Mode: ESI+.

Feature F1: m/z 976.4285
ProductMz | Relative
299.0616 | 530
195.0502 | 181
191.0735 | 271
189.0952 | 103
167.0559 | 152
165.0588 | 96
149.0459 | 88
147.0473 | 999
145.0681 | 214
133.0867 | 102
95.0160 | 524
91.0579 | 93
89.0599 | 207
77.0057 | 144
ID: Small ions: 133.0867 C6H13O3+, 89.0599 C4H9O2+. Possible markers: 89.0599 (polyethylene glycol unit). Retention time: 5.8 min.

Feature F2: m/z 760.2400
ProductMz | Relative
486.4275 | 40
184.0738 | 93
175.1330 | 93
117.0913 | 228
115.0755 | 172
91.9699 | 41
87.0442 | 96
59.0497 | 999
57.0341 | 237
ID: Small ions: 87.0442 C4H7O2+, 59.0497 C3H7O+, 57.0341 C3H5O+. Retention time: 6.7 min.

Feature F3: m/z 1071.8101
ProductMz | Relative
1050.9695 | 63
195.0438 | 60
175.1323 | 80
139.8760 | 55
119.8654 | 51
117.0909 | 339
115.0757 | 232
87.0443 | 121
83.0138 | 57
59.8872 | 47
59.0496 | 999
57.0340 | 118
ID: Small ions: 87.0443 C4H7O2+, 83.0138 C4H3O2+, 59.0496 C3H7O+, 57.0340 C3H5O+. Retention time: 7.2 min.

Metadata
Organism or sample type: Homo sapiens
MS platform: Q Exactive
Extract: ethanol-water (9:1)
Material: feces
Method: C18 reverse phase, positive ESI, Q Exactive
Time: day 7
Keywords: SEED, untargeted metabolomics, fecal
